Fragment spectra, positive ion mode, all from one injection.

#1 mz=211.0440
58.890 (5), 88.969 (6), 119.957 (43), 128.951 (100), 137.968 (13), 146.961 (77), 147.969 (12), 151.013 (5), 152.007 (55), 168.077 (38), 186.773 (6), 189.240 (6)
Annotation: Likely inorganic or metal-containing ion. Estimated probability 0.80. Retention 670 s.

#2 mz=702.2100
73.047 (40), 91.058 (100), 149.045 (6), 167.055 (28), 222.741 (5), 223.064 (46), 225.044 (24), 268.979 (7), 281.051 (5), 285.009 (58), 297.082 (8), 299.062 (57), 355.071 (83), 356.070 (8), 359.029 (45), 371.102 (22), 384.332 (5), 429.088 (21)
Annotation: Likely siloxane background ion. Estimated probability 0.95. Retention 659 s.

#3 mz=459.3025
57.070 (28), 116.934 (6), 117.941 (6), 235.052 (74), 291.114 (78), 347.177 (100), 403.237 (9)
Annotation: Likely formula C28H43O3P ([M+H]+, ion C28H44O3P+). Likely class: Benzene and substituted derivatives. Estimated probability 0.89. Retention 657 s.
Annotated peaks: 57.070 = C4H9+; 235.052 = C12H12O3P+; 291.114 = C16H20O3P+; 347.177 = C20H28O3P+
Ranked candidates for C28H43O3P [M+H]+: bis(2,4-ditert-butylphenyl) hydrogen phosphite, CC(C)(C)c1ccc(OP(O)Oc2ccc(C(C)(C)C)cc2C(C)(C)C)c(C(C)(C)C)c1: 0.30; bis(3,5-ditert-butylphenyl) hydrogen phosphite, CC(C)(C)c1cc(OP(O)Oc2cc(C(C)(C)C)cc(C(C)(C)C)c2)cc(C(C)(C)C)c1: 0.03; bis(3,4-ditert-butylphenyl) hydrogen phosphite, CC(C)(C)c1ccc(OP(O)Oc2ccc(C(C)(C)C)c(C(C)(C)C)c2)cc1C(C)(C)C: 0.03; other: 0.64

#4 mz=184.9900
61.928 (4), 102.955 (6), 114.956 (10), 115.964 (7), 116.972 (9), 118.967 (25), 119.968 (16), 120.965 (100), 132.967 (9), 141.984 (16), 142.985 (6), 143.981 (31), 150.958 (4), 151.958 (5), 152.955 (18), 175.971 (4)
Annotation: Likely inorganic or metal-containing ion. Estimated probability 0.80. Retention 680 s.

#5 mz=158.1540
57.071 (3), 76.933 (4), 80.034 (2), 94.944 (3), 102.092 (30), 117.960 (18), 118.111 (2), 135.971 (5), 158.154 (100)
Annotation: Likely formula C9H19NO ([M+H]+, ion C9H20NO+). Estimated probability 0.90. Retention 678 s.
Annotated peaks: 57.071 = C4H9+; 102.092 = C5H12NO+; 158.154 = precursor

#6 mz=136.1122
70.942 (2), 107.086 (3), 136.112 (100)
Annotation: Composition C9H14N+; not identified further. A better scan would help confirm this. Estimated probability 0.93. Retention 673 s.
Annotated peaks: 107.086 = C8H11+; 136.112 = precursor

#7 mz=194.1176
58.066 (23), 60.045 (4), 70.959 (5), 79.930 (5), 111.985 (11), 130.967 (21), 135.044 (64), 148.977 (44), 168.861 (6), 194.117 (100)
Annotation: Likely formula C11H16NO2 ([M]+, ion C11H16NO2+). Estimated probability 0.73. Retention 694 s.
Annotated peaks: 58.066 = C3H8N+; 60.045 = C2H6NO+; 135.044 = C8H7O2+; 194.117 = precursor
Ranked candidates for C11H16NO2 [M]+: (3-carboxyphenyl)methyl-trimethylazanium, C[N+](C)(C)Cc1cccc(C(=O)O)c1: 0.24; (4-carboxyphenyl)methyl-trimethylazanium, C[N+](C)(C)Cc1ccc(C(=O)O)cc1: 0.18; other: 0.58

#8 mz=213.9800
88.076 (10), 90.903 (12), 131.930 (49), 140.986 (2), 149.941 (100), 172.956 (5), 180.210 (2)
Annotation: Likely inorganic or metal-containing ion. Estimated probability 0.80. Retention 668 s.

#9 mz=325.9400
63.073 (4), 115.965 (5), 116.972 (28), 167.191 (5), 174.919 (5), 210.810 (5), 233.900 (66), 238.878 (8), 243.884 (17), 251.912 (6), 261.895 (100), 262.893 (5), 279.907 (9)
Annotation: Likely inorganic or metal-containing ion. Estimated probability 0.80. Retention 671 s.

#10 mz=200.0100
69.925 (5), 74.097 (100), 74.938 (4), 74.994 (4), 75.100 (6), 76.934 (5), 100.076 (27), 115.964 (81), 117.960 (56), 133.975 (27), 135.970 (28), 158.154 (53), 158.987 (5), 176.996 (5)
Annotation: Likely inorganic or metal-containing ion. Estimated probability 0.80. Retention 684 s.

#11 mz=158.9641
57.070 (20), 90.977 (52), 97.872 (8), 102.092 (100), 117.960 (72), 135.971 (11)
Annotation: Likely inorganic or metal-containing ion. A better scan would help confirm this. Estimated probability 0.78. Retention 693 s.

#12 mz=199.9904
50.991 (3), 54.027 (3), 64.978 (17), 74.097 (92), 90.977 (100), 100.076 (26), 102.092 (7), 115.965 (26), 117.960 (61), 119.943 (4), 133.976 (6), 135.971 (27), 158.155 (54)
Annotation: Likely inorganic or metal-containing ion. Estimated probability 0.80. Retention 695 s.

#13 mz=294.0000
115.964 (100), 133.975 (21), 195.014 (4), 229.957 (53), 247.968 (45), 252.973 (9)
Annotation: Likely inorganic or metal-containing ion. Estimated probability 0.80. Retention 678 s.

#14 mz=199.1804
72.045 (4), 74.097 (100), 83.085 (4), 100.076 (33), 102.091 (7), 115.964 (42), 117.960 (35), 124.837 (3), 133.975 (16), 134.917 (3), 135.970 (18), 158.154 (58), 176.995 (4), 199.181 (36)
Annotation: Tentative composition C11H23N2O+. Likely class: Organic carbonic acids and derivatives. Estimated probability 0.77. Retention 687 s.
Annotated peaks: 74.097 = C4H12N+; 83.085 = C6H11+; 100.076 = C5H10NO+; 102.091 = C5H12NO+; 158.154 = C9H20NO+; 199.181 = precursor

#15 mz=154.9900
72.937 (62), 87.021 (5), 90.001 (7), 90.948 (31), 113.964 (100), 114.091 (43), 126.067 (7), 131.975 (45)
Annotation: Likely inorganic or metal-containing ion. Estimated probability 0.80. Retention 671 s.

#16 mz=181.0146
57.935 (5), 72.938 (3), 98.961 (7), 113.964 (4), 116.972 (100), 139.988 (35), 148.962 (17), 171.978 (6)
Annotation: Likely inorganic or metal-containing ion. Estimated probability 0.80. Retention 671 s.

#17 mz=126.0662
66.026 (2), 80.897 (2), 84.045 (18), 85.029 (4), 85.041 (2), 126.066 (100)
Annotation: Likely formula C5H7N3O ([M+H]+, ion C5H8N3O+). A better scan would help confirm this. Estimated probability 0.82. Retention 644 s.
Annotated peaks: 84.045 = C4H6NO+; 85.041 = C3H5N2O+; 126.066 = precursor
Ranked candidates for C5H7N3O [M+H]+: 2-amino-4-hydroxy-6-methylpyrimidine, Cc1cc(O)nc(N)n1: 0.34; other: 0.66

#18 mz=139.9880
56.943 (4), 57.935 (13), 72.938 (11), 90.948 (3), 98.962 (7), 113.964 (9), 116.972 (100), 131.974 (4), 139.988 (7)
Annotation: Likely inorganic or metal-containing ion. Estimated probability 0.80. Retention 666 s.

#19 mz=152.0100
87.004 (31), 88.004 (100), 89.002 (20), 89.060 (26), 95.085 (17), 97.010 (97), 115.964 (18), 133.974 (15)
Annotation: No annotation. Retention 643 s.

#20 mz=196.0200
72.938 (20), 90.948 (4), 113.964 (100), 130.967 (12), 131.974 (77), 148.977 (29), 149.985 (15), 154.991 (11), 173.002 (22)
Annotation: Likely inorganic or metal-containing ion. Estimated probability 0.80. Retention 673 s.

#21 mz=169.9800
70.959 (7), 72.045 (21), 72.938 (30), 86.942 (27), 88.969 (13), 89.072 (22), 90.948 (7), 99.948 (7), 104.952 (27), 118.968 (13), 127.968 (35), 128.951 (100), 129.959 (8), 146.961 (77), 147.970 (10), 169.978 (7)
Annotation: Likely inorganic or metal-containing ion. Estimated probability 0.80. Retention 691 s.

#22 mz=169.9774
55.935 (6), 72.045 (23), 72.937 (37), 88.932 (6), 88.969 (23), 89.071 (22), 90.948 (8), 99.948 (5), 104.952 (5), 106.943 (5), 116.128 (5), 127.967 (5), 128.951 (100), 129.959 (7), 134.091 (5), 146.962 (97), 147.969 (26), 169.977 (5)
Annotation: Likely inorganic or metal-containing ion. Estimated probability 0.80. Retention 661 s.

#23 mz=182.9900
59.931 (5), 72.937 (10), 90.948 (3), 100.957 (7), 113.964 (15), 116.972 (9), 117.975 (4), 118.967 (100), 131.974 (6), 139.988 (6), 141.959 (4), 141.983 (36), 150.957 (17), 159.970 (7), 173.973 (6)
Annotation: Likely inorganic or metal-containing ion. Estimated probability 0.80. Retention 650 s.

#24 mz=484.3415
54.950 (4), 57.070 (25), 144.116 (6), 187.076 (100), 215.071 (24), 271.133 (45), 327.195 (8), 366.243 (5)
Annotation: Candidate ion formulas, none certain: C30H46NO4+ (88% of fragment height). The first would be C30H45NO4 as [M+H]+. Assuming C30H46NO4+: main product ions: 366.243 C24H32NO2+, 327.195 C21H27O3+, 271.133 C17H19O3+, 215.071 C13H11O3+, 187.076 C12H11O2+, 57.070 C4H9+. Retention 650 s.

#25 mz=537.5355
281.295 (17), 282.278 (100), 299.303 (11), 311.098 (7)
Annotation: [M+H]+ of C34H68N2O2; a weak lead is N-[2-(hexadecanoylamino)ethyl]hexadecanamide, CCCCCCCCCCCCCCCC(=O)NCCNC(=O)CCCCCCCCCCCCCCC or something close to it. Likely class: Fatty Acyls. Estimated probability 0.51. Retention 651 s.
Annotated peaks: 281.295 = C18H37N2+; 282.278 = C18H36NO+
Ranked candidates for C34H68N2O2 [M+H]+: N-[2-(hexadecanoylamino)ethyl]hexadecanamide, CCCCCCCCCCCCCCCC(=O)NCCNC(=O)CCCCCCCCCCCCCCC: 0.42; 2-hexyl-N-[2-(2-hexyldecanoylamino)ethyl]decanamide, CCCCCCCCC(CCCCCC)C(=O)NCCNC(=O)C(CCCCCC)CCCCCCCC: 0.04; other: 0.54

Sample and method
Mass spectrometer: Q Exactive
Run type: blank
Data set: ONR Primary - Rat - fecal
